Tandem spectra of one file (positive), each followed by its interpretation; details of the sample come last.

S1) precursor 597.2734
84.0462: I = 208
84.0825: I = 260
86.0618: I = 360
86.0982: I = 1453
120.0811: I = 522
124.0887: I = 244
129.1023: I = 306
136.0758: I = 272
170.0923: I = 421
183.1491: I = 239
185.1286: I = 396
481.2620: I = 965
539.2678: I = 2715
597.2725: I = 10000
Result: Fragments with one fitting formula: 170.0923 C7H12N3O2+, 136.0758 C8H10NO+, 129.1023 C6H13N2O+, 120.0811 C8H10N+. No confident formula. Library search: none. Retention 4.7 min.

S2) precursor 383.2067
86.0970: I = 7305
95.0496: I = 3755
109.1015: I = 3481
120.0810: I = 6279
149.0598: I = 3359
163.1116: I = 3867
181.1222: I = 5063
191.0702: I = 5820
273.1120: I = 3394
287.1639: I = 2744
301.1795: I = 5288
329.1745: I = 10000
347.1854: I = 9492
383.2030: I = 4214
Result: Neutral losses: 2 H2O to 347.1854, 3 H2O to 329.1745. Fragments with one fitting formula: 163.1116 C11H15O+, 120.0810 C8H10N+, 109.1015 C8H13+, 95.0496 C6H7O+, 86.0970 C5H12N+. No confident formula. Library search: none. Retention 4.7 min.

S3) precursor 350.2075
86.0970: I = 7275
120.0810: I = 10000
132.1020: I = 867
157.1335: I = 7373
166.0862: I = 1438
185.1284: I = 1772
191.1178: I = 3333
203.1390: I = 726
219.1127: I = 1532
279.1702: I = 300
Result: Tentatively Ala-Phe-Ile, CCC(C)C(NC(=O)C(Cc1ccccc1)NC(=O)C(C)N)C(=O)O or a related isomer (C18H27N3O4, [M+H]+). (p = 0.52). Retention 4.7 min.
Peaks:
  m/z 219.1127 C12H15N2O2+
  m/z 203.1390 C9H19N2O3+
  m/z 191.1178 C11H15N2O+
  m/z 185.1284 C9H17N2O2+
  m/z 166.0862 C9H12NO2+
  m/z 157.1335 C8H17N2O+
  m/z 132.1020 C6H14NO2+
  m/z 120.0810 C8H10N+
  m/z 86.0970 C5H12N+
Candidates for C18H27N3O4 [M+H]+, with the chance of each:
  Ala-Phe-Leu, CC(C)CC(NC(=O)C(Cc1ccccc1)NC(=O)C(C)N)C(=O)O, p=16%
  Ala-Phe-Ile, CCC(C)C(NC(=O)C(Cc1ccccc1)NC(=O)C(C)N)C(=O)O, p=12%
  not listed, p=72%

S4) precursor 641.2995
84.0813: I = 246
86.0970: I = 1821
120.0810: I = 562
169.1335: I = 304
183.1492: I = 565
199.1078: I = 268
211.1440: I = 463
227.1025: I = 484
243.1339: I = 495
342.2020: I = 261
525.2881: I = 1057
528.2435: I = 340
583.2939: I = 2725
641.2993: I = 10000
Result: Fragments with one fitting formula: 169.1335 C9H17N2O+, 120.0810 C8H10N+, 86.0970 C5H12N+, 84.0813 C5H10N+. No confident formula. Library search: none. Retention 4.7 min.

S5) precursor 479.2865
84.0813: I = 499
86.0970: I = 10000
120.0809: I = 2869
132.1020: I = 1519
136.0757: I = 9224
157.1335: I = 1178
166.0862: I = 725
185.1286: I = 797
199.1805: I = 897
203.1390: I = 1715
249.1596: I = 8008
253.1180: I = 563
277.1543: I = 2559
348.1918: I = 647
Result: Fragments with one fitting formula: 157.1335 C8H17N2O+, 136.0757 C8H10NO+, 132.1020 C6H14NO2+, 120.0809 C8H10N+, 86.0970 C5H12N+. Tentative formulas, best first: C24H39N4O6+ (score 0.09, explains 100%). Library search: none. Retention 4.7 min.

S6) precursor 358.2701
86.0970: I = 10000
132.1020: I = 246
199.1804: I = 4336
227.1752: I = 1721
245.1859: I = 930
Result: Likely formula C18H35N3O4 ([M+H]+, ion C18H36N3O4+). (p = 0.99). Retention 4.8 min.
Peaks:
  m/z 245.1859 C12H25N2O3+
  m/z 227.1752 C12H23N2O2+
  m/z 199.1804 C11H23N2O+
  m/z 86.0970 C5H12N+
Candidates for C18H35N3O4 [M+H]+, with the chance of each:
  Leu-leu-leu, CC(C)CC(N)C(=O)NC(CC(C)C)C(=O)NC(CC(C)C)C(=O)O, p=15%
  Ile-Ile-Ile, CCC(C)C(N)C(=O)NC(C(=O)NC(C(=O)O)C(C)CC)C(C)CC, p=4%
  not listed, p=81%

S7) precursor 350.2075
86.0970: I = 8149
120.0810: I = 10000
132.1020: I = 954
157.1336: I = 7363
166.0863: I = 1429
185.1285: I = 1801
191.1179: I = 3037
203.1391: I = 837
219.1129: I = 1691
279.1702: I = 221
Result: Tentatively Ala-Phe-Ile, CCC(C)C(NC(=O)C(Cc1ccccc1)NC(=O)C(C)N)C(=O)O or a related isomer (C18H27N3O4, [M+H]+). (p = 0.52). Retention 4.8 min.
Peaks:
  m/z 219.1129 C12H15N2O2+
  m/z 203.1391 C9H19N2O3+
  m/z 191.1179 C11H15N2O+
  m/z 185.1285 C9H17N2O2+
  m/z 166.0863 C9H12NO2+
  m/z 157.1336 C8H17N2O+
  m/z 132.1020 C6H14NO2+
  m/z 120.0810 C8H10N+
  m/z 86.0970 C5H12N+
Candidates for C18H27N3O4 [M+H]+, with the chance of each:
  Ala-Phe-Leu, CC(C)CC(NC(=O)C(Cc1ccccc1)NC(=O)C(C)N)C(=O)O, p=16%
  Ala-Phe-Ile, CCC(C)C(NC(=O)C(Cc1ccccc1)NC(=O)C(C)N)C(=O)O, p=12%
  not listed, p=72%

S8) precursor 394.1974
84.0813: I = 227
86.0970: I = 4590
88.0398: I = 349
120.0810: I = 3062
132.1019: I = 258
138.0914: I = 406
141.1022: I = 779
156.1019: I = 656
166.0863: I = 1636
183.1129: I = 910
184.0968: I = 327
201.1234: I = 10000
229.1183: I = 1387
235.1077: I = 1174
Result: Tentatively Asp-Ile-Phe, CCC(C)C(NC(=O)C(N)CC(=O)O)C(=O)NC(Cc1ccccc1)C(=O)O or a related isomer (C19H27N3O6, [M+H]+). (p = 0.52). Retention 4.8 min.
Peaks:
  m/z 235.1077 C12H15N2O3+
  m/z 229.1183 C10H17N2O4+
  m/z 201.1234 C9H17N2O3+
  m/z 183.1129 C9H15N2O2+
  m/z 166.0863 C9H12NO2+
  m/z 156.1019 C8H14NO2+
  m/z 141.1022 C7H13N2O+
  m/z 138.0914 C8H12NO+
  m/z 120.0810 C8H10N+
  m/z 86.0970 C5H12N+
Candidates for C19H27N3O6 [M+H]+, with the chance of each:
  Asp-Ile-Phe, CCC(C)C(NC(=O)C(N)CC(=O)O)C(=O)NC(Cc1ccccc1)C(=O)O, p=52%
  Asp-Leu-Phe, CC(C)CC(NC(=O)C(N)CC(=O)O)C(=O)NC(Cc1ccccc1)C(=O)O, p=7%
  not listed, p=41%

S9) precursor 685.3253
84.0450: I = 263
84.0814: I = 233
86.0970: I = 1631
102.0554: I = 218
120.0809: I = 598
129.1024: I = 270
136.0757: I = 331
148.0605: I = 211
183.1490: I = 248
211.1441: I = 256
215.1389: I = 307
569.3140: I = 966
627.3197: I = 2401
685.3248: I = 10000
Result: Fragments with one fitting formula: 148.0605 C5H10NO4+, 136.0757 C8H10NO+, 129.1024 C6H13N2O+, 120.0809 C8H10N+, 102.0554 C4H8NO2+, 86.0970 C5H12N+, 84.0814 C5H10N+, 84.0450 C4H6NO+. Tentative formulas, best first: C26H49N6O15+ (score 0.22, explains 100%). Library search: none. Retention 4.8 min.

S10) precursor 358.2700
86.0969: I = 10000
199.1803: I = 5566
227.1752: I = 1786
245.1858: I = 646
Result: Likely formula C18H35N3O4 ([M+H]+, ion C18H36N3O4+). (p = 0.99). Retention 4.9 min.
Peaks:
  m/z 245.1858 C12H25N2O3+
  m/z 227.1752 C12H23N2O2+
  m/z 199.1803 C11H23N2O+
  m/z 86.0969 C5H12N+
Candidates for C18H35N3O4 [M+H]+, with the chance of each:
  Leu-leu-leu, CC(C)CC(N)C(=O)NC(CC(C)C)C(=O)NC(CC(C)C)C(=O)O, p=15%
  Ile-Ile-Ile, CCC(C)C(N)C(=O)NC(C(=O)NC(C(=O)O)C(C)CC)C(C)CC, p=4%
  not listed, p=81%

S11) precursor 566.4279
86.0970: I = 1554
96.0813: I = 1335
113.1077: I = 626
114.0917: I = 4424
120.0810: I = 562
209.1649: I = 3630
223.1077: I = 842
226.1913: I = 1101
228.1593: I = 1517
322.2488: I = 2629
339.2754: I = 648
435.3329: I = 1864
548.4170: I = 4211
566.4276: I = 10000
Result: [M+H]+ of C30H55N5O5; best candidate, uncertain: O=C1CCCCCNC(=O)CCCCCNC(=O)CCCCCNC(=O)CCCCCNC(=O)CCCCCN1. (p = 0.57). Retention 4.9 min.
Peaks:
  m/z 566.4276 C30H56N5O5+ (precursor)
  m/z 548.4170 C30H54N5O4+ loss of H2O
  m/z 435.3329 C24H43N4O3+
  m/z 339.2754 C18H35N4O2+
  m/z 322.2488 C18H32N3O2+
  m/z 228.1593 C12H22NO3+
  m/z 226.1913 C12H24N3O+
  m/z 223.1077 C11H15N2O3+
  m/z 209.1649 C12H21N2O+
  m/z 120.0810 C8H10N+
  m/z 114.0917 C6H12NO+
  m/z 113.1077 C6H13N2+
  m/z 96.0813 C6H10N+
  m/z 86.0970 C5H12N+
Candidates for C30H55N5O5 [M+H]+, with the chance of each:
  O=C1CCCCCNC(=O)CCCCCNC(=O)CCCCCNC(=O)CCCCCNC(=O)CCCCCN1, p=57%
  not listed, p=43%

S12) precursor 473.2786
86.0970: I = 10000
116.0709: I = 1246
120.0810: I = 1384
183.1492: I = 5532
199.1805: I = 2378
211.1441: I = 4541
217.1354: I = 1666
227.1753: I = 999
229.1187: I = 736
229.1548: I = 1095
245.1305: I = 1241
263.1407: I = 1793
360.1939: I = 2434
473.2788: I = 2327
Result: Fragments with one fitting formula: 120.0810 C8H10N+, 116.0709 C5H10NO2+, 86.0970 C5H12N+. No confident formula. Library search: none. Retention 4.9 min.

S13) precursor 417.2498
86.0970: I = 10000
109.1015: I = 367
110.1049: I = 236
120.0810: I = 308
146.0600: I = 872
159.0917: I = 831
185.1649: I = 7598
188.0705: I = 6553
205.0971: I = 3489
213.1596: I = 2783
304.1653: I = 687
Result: Tentatively CCC(C)C(N)C(=O)NC(C(=O)NC(Cc1c[nH]c2ccccc12)C(=O)O)C(C)C or a related isomer (C22H32N4O4, [M+H]+). (p = 0.52). Retention 4.9 min.
Peaks:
  m/z 304.1653 C16H22N3O3+
  m/z 213.1596 C11H21N2O2+
  m/z 205.0971 C11H13N2O2+
  m/z 188.0705 C11H10NO2+
  m/z 185.1649 C10H21N2O+
  m/z 159.0917 C10H11N2+
  m/z 146.0600 C9H8NO+
  m/z 86.0970 C5H12N+
Candidates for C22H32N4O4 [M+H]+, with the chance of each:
  CCC(C)C(N)C(=O)NC(C(=O)NC(Cc1c[nH]c2ccccc12)C(=O)O)C(C)C, p=15%
  CCC(C)C(NC(=O)C(N)C(C)C)C(=O)NC(Cc1c[nH]c2ccccc12)C(=O)O, p=8%
  CC(C)CC(N)C(=O)NC(C(=O)NC(Cc1c[nH]c2ccccc12)C(=O)O)C(C)C, p=8%
  not listed, p=69%

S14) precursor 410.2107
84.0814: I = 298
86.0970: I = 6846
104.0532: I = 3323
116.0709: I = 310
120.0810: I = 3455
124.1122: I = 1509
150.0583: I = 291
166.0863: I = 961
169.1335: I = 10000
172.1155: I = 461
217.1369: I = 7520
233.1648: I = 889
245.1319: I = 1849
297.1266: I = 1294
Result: Tentatively Ile-Met-Phe, CCC(C)C(N)C(=O)NC(CCSC)C(=O)NC(Cc1ccccc1)C(=O)O or a related isomer (C20H31N3O4S, [M+H]+). (p = 0.52). Retention 4.9 min.
Peaks:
  m/z 297.1266 C14H21N2O3S+
  m/z 233.1648 C14H21N2O+
  m/z 217.1369 C10H21N2OS+
  m/z 172.1155 C9H18NS+
  m/z 169.1335 C9H17N2O+
  m/z 166.0863 C9H12NO2+
  m/z 124.1122 C8H14N+
  m/z 120.0810 C8H10N+
  m/z 104.0532 C4H10NS+
  m/z 86.0970 C5H12N+
Candidates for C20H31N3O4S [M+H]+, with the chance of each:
  Ile-Met-Phe, CCC(C)C(N)C(=O)NC(CCSC)C(=O)NC(Cc1ccccc1)C(=O)O, p=12%
  Leu-Met-Phe, CSCCC(NC(=O)C(N)CC(C)C)C(=O)NC(Cc1ccccc1)C(=O)O, p=7%
  not listed, p=81%

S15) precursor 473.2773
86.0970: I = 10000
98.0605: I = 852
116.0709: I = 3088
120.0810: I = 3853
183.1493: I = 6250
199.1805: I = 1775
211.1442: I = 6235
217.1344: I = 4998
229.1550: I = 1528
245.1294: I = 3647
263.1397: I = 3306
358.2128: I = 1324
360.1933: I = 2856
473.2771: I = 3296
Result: Fragments with one fitting formula: 120.0810 C8H10N+, 116.0709 C5H10NO2+, 98.0605 C5H8NO+, 86.0970 C5H12N+. Tentative formulas, best first: C28H38N2NaO3+ (score 0.09, explains 96%). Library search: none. Retention 4.9 min.

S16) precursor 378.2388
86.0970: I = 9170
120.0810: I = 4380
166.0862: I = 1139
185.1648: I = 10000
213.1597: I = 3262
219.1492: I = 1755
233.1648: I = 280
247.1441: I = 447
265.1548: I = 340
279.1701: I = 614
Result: Tentatively Ile-Val-Phe, CCC(C)C(N)C(=O)NC(C(=O)NC(Cc1ccccc1)C(=O)O)C(C)C or a related isomer (C20H31N3O4, [M+H]+). (p = 0.52). Retention 5.0 min.
Peaks:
  m/z 279.1701 C15H23N2O3+ loss of C5H9NO
  m/z 247.1441 C14H19N2O2+
  m/z 219.1492 C13H19N2O+
  m/z 213.1597 C11H21N2O2+
  m/z 185.1648 C10H21N2O+
  m/z 166.0862 C9H12NO2+
  m/z 120.0810 C8H10N+
  m/z 86.0970 C5H12N+
Candidates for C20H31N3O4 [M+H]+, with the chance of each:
  Ile-Val-Phe, CCC(C)C(N)C(=O)NC(C(=O)NC(Cc1ccccc1)C(=O)O)C(C)C, p=13%
  Leu-Val-Phe, CC(C)CC(N)C(=O)NC(C(=O)NC(Cc1ccccc1)C(=O)O)C(C)C, p=10%
  Val-Leu-Phe, CC(C)CC(NC(=O)C(N)C(C)C)C(=O)NC(Cc1ccccc1)C(=O)O, p=7%
  Val-Ile-Phe, CCC(C)C(NC(=O)C(N)C(C)C)C(=O)NC(Cc1ccccc1)C(=O)O, p=6%
  not listed, p=64%

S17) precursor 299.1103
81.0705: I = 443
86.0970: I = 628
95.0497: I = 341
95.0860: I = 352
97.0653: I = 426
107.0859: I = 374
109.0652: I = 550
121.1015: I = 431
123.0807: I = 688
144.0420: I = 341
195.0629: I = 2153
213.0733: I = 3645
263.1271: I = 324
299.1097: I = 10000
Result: Fragments with one fitting formula: 123.0807 C8H11O+, 121.1015 C9H13+, 109.0652 C7H9O+, 107.0859 C8H11+, 97.0653 C6H9O+, 95.0860 C7H11+, 95.0497 C6H7O+, 86.0970 C5H12N+, 81.0705 C6H9+. No confident formula. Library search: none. Retention 5.0 min.

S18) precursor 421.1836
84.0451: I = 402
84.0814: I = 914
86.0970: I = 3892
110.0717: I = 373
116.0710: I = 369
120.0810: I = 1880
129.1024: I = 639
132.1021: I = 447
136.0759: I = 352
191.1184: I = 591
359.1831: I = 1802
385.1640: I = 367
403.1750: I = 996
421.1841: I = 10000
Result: Neutral losses: H2O to 403.1750. Fragments with one fitting formula: 136.0759 C8H10NO+, 132.1021 C6H14NO2+, 129.1024 C6H13N2O+, 120.0810 C8H10N+, 116.0710 C5H10NO2+, 110.0717 C5H8N3+, 86.0970 C5H12N+, 84.0814 C5H10N+. No confident formula. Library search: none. Retention 5.0 min.

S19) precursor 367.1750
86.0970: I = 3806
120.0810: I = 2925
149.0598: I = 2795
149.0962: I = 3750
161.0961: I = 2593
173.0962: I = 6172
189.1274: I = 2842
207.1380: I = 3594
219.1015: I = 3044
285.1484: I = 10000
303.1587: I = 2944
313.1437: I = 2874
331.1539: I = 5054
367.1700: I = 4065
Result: Neutral losses: 2 H2O to 331.1539, 3 H2O to 313.1437, CH2O2 + H2O to 303.1587. Fragments with one fitting formula: 149.0962 C10H13O+, 120.0810 C8H10N+, 86.0970 C5H12N+. No confident formula. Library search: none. Retention 5.0 min.

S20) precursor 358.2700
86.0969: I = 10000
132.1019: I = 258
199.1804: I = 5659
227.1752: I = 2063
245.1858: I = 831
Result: Likely formula C18H35N3O4 ([M+H]+, ion C18H36N3O4+). (p = 0.99). Retention 5.1 min.
Peaks:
  m/z 245.1858 C12H25N2O3+
  m/z 227.1752 C12H23N2O2+
  m/z 199.1804 C11H23N2O+
  m/z 86.0969 C5H12N+
Candidates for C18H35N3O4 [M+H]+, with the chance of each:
  Leu-leu-leu, CC(C)CC(N)C(=O)NC(CC(C)C)C(=O)NC(CC(C)C)C(=O)O, p=15%
  Ile-Ile-Ile, CCC(C)C(N)C(=O)NC(C(=O)NC(C(=O)O)C(C)CC)C(C)CC, p=4%
  not listed, p=81%

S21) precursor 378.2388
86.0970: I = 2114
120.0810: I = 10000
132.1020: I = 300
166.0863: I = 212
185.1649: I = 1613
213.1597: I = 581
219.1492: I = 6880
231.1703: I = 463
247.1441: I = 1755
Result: Tentatively Phe-Leu-Val, CC(C)CC(NC(=O)C(N)Cc1ccccc1)C(=O)NC(C(=O)O)C(C)C or a related isomer (C20H31N3O4, [M+H]+). (p = 0.52). Retention 5.1 min.
Peaks:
  m/z 247.1441 C14H19N2O2+
  m/z 231.1703 C11H23N2O3+
  m/z 219.1492 C13H19N2O+
  m/z 213.1597 C11H21N2O2+
  m/z 185.1649 C10H21N2O+
  m/z 120.0810 C8H10N+
  m/z 86.0970 C5H12N+

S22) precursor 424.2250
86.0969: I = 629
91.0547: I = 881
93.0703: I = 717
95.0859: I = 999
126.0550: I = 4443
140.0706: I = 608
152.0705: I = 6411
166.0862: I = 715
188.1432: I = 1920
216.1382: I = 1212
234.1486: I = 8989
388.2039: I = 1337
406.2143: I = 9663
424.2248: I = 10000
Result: Likely formula C23H34ClNO4 ([M+H]+, ion C23H35ClNO4+). (p = 0.89). Retention 5.1 min.
Peaks:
  m/z 424.2248 C23H35ClNO4+ (precursor)
  m/z 406.2143 C23H33ClNO3+ loss of H2O
  m/z 388.2039 C23H31ClNO2+ loss of 2 H2O
  m/z 234.1486 C14H20NO2+
  m/z 216.1382 C14H18NO+
  m/z 188.1432 C13H18N+
  m/z 166.0862 C9H12NO2+
  m/z 152.0705 C8H10NO2+
  m/z 140.0706 C7H10NO2+
  m/z 126.0550 C6H8NO2+
  m/z 95.0859 C7H11+
  m/z 93.0703 C7H9+
  m/z 91.0547 C7H7+
  m/z 86.0969 C5H12N+

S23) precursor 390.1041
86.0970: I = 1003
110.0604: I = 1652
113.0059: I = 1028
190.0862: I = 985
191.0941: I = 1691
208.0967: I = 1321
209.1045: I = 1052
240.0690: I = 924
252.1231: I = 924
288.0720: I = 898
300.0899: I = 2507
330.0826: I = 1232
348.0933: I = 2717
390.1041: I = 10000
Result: Neutral losses: C2H2O to 348.0933, C2H4O2 to 330.0826. Tentative formulas, best first: C16H24NO6S2+ (score 0.65, explains 97%). If right, neutral C16H23NO6S2, [M+H]+. If C16H24NO6S2+: peaks explained: 348.0933 C14H22NO5S2+, 330.0826 C14H20NO4S2+, 300.0899 C13H18NO5S+, 288.0720 C12H18NO3S2+, 252.1231 C13H18NO4+, 240.0690 C11H14NO3S+, 208.0967 C11H14NO3+, 190.0862 C11H12NO2+, 113.0059 C5H5OS+, 110.0604 C6H8NO+, 86.0970 C5H12N+. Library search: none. Retention 5.1 min.

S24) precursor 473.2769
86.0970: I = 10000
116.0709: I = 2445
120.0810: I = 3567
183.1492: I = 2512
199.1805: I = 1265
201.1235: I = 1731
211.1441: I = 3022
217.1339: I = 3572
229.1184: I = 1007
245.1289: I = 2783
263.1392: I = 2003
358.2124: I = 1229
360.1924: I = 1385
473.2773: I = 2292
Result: Likely formula C25H36N4O5 ([M+H]+, ion C25H37N4O5+). This scan alone may not settle the call. (p = 0.79). Retention 5.1 min.
Peaks:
  m/z 473.2773 C25H37N4O5+ (precursor)
  m/z 360.1924 C19H26N3O4+
  m/z 358.2124 C20H28N3O3+
  m/z 263.1392 C14H19N2O3+
  m/z 245.1289 C14H17N2O2+
  m/z 229.1184 C10H17N2O4+
  m/z 217.1339 C13H17N2O+
  m/z 211.1441 C11H19N2O2+
  m/z 201.1235 C9H17N2O3+
  m/z 199.1805 C11H23N2O+
  m/z 183.1492 C10H19N2O+
  m/z 120.0810 C8H10N+
  m/z 116.0709 C5H10NO2+
  m/z 86.0970 C5H12N+
Candidates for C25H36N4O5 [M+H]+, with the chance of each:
  CCC(C)C(NC(=O)C1CCCN1)C(=O)N1CCCC1C(=O)NC(Cc1ccccc1)C(=O)O (in silico), p=10%
  CC(C)CC(NC(=O)C1CCCN1)C(=O)N1CCCC1C(=O)NC(Cc1ccccc1)C(=O)O (in silico), p=3%
  not listed, p=87%

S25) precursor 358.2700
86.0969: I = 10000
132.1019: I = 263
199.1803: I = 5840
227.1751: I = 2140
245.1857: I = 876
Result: Likely formula C18H35N3O4 ([M+H]+, ion C18H36N3O4+). (p = 0.99). Retention 5.2 min.
Peaks:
  m/z 245.1857 C12H25N2O3+
  m/z 227.1751 C12H23N2O2+
  m/z 199.1803 C11H23N2O+
  m/z 86.0969 C5H12N+
Candidates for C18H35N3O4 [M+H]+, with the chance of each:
  Leu-leu-leu, CC(C)CC(N)C(=O)NC(CC(C)C)C(=O)NC(CC(C)C)C(=O)O, p=15%
  Ile-Ile-Ile, CCC(C)C(N)C(=O)NC(C(=O)NC(C(=O)O)C(C)CC)C(C)CC, p=4%
  not listed, p=81%

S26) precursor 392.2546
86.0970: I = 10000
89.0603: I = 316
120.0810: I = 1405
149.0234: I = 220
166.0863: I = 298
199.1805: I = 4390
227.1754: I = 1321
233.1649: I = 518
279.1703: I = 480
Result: Tentatively Leu-Leu-Phe, CC(C)CC(N)C(=O)NC(CC(C)C)C(=O)NC(Cc1ccccc1)C(=O)O or a related isomer (C21H33N3O4, [M+H]+). Likely class: Polypeptides. (p = 0.52). Retention 5.2 min.
Peaks:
  m/z 279.1703 C15H23N2O3+
  m/z 233.1649 C14H21N2O+
  m/z 227.1754 C12H23N2O2+
  m/z 199.1805 C11H23N2O+
  m/z 120.0810 C8H10N+
  m/z 86.0970 C5H12N+
Candidates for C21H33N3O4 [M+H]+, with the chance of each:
  Leu-Leu-Phe, CC(C)CC(N)C(=O)NC(CC(C)C)C(=O)NC(Cc1ccccc1)C(=O)O, p=21%
  Ile-Leu-Phe, CCC(C)C(N)C(=O)NC(CC(C)C)C(=O)NC(Cc1ccccc1)C(=O)O, p=5%
  Leu-Ile-Phe, CCC(C)C(NC(=O)C(N)CC(C)C)C(=O)NC(Cc1ccccc1)C(=O)O, p=5%
  Ile-Ile-Phe, CCC(C)C(N)C(=O)NC(C(=O)NC(Cc1ccccc1)C(=O)O)C(C)CC, p=4%
  not listed, p=65%

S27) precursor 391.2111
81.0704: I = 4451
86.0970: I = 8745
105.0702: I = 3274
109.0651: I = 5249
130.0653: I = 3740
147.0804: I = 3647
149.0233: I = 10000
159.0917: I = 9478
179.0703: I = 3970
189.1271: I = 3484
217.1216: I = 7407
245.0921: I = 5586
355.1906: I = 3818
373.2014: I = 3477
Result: Neutral losses: H2O to 373.2014, 2 H2O to 355.1906. Fragments with one fitting formula: 159.0917 C10H11N2+, 130.0653 C9H8N+, 109.0651 C7H9O+, 105.0702 C8H9+, 86.0970 C5H12N+, 81.0704 C6H9+. No confident formula. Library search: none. Retention 5.2 min.

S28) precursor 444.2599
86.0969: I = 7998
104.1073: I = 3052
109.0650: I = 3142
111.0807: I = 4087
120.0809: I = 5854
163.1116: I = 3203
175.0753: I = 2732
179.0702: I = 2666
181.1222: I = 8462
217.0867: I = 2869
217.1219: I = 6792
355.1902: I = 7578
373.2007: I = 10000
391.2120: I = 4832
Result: Fragments with one fitting formula: 163.1116 C11H15O+, 120.0809 C8H10N+, 111.0807 C7H11O+, 109.0650 C7H9O+, 104.1073 C5H14NO+, 86.0969 C5H12N+. Tentative formulas, best first: C22H38NO8+ (score 0.32, explains 96%). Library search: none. Retention 5.2 min.

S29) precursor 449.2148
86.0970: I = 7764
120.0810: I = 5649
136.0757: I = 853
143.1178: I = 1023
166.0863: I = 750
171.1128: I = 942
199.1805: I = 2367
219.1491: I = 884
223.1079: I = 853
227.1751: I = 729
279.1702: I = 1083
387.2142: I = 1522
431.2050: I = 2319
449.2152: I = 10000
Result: Neutral losses: H2O to 431.2050. Fragments with one fitting formula: 171.1128 C8H15N2O2+, 143.1178 C7H15N2O+, 136.0757 C8H10NO+, 120.0810 C8H10N+, 86.0970 C5H12N+. Tentative formulas, best first: C20H29N6O6+ (score 0.15, explains 97%). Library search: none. Retention 5.2 min.

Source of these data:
Organism listed for the study: Lingulodinium
Instrument: Q Exactive
Run details: method: positive mode; setting: coastal pier, red tide bloom; material: seawater dissolved organic matter (PPL extracted)
Data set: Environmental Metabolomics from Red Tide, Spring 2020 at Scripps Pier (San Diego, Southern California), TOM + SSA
